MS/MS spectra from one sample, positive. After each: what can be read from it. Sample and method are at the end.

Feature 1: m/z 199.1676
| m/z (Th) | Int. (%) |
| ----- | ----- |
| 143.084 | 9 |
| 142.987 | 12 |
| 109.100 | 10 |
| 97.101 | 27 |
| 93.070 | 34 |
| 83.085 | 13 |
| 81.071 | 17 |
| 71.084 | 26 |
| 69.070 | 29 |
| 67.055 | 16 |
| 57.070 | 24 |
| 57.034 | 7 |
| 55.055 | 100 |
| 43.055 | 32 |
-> Fragments with one fitting formula: 97.101 C7H13+, 83.085 C6H11+, 71.084 C5H11+, 69.070 C5H9+, 67.055 C5H7+, 57.070 C4H9+. Formula: undetermined. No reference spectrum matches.

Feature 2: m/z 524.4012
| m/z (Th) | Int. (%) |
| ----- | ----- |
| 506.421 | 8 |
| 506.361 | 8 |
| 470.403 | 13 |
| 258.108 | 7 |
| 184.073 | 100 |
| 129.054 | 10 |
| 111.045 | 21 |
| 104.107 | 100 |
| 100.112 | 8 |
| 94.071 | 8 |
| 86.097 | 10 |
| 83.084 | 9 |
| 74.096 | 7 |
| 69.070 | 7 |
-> Fragments with one fitting formula: 104.107 C5H14NO+, 100.112 C6H14N+, 86.097 C5H12N+, 83.084 C6H11+, 74.096 C4H12N+, 69.070 C5H9+. Possible markers: 104.107 (choline). Formula: undetermined. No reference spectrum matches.

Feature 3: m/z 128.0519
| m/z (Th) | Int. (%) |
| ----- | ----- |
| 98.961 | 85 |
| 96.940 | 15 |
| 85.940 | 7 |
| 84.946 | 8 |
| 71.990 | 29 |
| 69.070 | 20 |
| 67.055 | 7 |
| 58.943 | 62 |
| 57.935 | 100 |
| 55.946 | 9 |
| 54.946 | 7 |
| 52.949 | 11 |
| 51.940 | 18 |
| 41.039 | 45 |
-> Ion formula probably C6H10NS+. The call may need more than this one scan. Much of the strong signal is not assigned to this ion.

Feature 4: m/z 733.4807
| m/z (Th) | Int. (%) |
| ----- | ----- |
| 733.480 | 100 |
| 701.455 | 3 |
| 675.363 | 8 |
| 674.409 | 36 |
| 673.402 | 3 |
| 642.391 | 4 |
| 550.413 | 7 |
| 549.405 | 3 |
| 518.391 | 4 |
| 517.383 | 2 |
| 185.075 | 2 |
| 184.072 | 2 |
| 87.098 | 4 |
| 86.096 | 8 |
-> Losses from the precursor: C3H9N to 674.409. Fragments with one fitting formula: 86.096 C5H12N+. Formula: undetermined. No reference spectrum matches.

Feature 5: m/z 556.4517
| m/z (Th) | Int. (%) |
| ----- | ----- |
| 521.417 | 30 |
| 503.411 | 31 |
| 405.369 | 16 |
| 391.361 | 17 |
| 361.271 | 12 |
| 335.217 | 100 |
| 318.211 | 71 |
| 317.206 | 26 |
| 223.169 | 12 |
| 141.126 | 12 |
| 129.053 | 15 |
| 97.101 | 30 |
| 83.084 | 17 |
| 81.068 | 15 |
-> Fragments with one fitting formula: 97.101 C7H13+, 83.084 C6H11+. Formula: undetermined. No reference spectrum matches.

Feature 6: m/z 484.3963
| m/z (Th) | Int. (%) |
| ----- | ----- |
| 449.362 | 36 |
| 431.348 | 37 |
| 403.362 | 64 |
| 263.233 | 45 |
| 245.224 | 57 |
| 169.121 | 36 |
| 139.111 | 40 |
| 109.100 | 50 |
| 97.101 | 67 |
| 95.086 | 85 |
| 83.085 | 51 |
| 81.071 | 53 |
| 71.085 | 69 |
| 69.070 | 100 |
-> Fragments with one fitting formula: 97.101 C7H13+, 95.086 C7H11+, 83.085 C6H11+, 81.071 C6H9+, 71.085 C5H11+, 69.070 C5H9+. Formula: undetermined. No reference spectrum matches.

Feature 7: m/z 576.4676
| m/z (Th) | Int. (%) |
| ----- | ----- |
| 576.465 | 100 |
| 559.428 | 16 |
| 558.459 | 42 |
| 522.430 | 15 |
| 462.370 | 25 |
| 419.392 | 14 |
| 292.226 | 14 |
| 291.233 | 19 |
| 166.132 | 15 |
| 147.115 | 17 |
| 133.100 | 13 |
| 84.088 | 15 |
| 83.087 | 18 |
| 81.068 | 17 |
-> Losses from the precursor: H2O to 558.459. Fragments with one fitting formula: 83.087 C6H11+. Formula: undetermined. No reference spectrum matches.

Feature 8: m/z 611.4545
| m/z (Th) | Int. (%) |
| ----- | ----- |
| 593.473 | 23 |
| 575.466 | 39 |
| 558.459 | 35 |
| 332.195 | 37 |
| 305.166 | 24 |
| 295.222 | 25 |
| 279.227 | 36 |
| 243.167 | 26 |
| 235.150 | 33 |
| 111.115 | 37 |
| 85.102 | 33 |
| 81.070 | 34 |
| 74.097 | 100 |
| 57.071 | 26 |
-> Fragments with one fitting formula: 85.102 C6H13+, 81.070 C6H9+, 74.097 C4H12N+, 57.071 C4H9+. Formula: undetermined. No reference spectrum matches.

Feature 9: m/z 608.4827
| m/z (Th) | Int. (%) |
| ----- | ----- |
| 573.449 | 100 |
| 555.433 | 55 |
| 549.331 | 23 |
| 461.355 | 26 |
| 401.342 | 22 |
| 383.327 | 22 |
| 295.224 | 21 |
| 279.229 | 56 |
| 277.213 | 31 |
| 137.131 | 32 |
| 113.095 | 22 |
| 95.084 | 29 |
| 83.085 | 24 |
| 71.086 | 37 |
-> Fragments with one fitting formula: 83.085 C6H11+, 71.086 C5H11+. Formula: undetermined. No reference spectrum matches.

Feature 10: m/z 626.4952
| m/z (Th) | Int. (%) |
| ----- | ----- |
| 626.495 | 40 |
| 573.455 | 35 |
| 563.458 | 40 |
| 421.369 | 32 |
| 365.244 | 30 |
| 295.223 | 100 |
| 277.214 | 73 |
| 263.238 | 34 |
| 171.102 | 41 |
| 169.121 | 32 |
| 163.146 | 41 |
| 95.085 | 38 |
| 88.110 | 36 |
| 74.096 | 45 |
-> Fragments with one fitting formula: 74.096 C4H12N+. Formula: undetermined. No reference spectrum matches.

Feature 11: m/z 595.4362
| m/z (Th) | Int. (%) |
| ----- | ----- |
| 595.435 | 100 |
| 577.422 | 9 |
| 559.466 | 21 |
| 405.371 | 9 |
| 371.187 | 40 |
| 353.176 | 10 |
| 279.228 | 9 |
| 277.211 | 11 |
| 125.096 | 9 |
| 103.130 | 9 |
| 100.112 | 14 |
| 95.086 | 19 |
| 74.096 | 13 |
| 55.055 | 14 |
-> Losses from the precursor: H2O to 577.422. Fragments with one fitting formula: 100.112 C6H14N+, 95.086 C7H11+, 74.096 C4H12N+, 55.055 C4H7+. Formula: undetermined. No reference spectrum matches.

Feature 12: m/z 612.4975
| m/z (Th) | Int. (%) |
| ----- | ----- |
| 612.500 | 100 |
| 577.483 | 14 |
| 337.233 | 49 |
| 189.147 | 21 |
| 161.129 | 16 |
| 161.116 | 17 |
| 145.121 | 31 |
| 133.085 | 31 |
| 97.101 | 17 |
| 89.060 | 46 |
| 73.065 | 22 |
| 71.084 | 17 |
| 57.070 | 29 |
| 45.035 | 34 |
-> Fragments with one fitting formula: 97.101 C7H13+, 89.060 C4H9O2+, 71.084 C5H11+, 57.070 C4H9+. Possible markers: 89.060 (polyethylene glycol unit). Formula: undetermined. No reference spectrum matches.

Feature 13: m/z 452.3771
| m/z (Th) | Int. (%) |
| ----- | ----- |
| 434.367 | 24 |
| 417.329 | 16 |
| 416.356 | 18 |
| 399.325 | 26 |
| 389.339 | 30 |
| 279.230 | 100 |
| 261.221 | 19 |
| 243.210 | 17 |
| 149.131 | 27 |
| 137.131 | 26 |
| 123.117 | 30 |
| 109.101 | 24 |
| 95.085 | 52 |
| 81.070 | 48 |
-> Losses from the precursor: H2O to 434.367, 2 H2O to 416.356. Formula candidates: C27H50NO4+, score 0.65. Top candidate: [M+H]+ of C27H49NO4. If C27H50NO4+: fragment formulas: 399.325 C27H43O2+, 389.339 C26H45O2+, 279.230 C18H31O2+, 261.221 C18H29O+, 243.210 C18H27+, 137.131 C10H17+, 123.117 C9H15+, 109.101 C8H13+, 95.085 C7H11+, 81.070 C6H9+. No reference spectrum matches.

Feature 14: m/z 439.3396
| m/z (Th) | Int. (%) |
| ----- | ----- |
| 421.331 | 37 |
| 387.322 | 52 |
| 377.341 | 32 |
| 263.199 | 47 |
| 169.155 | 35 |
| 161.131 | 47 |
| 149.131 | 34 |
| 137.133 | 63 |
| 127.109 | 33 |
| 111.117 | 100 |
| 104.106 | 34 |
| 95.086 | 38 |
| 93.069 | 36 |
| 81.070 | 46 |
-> Fragments with one fitting formula: 137.133 C10H17+, 111.117 C8H15+, 104.106 C5H14NO+, 95.086 C7H11+, 81.070 C6H9+. Possible markers: 104.106 (choline). Formula: undetermined. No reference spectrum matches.

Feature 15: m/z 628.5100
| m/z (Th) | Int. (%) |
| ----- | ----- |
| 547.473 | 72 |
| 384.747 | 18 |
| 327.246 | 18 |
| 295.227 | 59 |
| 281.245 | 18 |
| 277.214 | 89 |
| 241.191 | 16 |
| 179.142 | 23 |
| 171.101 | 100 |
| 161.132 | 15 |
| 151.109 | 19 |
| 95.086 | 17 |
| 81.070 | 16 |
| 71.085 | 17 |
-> Fragments with one fitting formula: 161.132 C12H17+, 95.086 C7H11+, 81.070 C6H9+, 71.085 C5H11+. Formula: undetermined. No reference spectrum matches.

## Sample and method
Organism or sample type: Homo sapiens
Mass spectrometer: 6545 Q-TOF LC/MS
Study: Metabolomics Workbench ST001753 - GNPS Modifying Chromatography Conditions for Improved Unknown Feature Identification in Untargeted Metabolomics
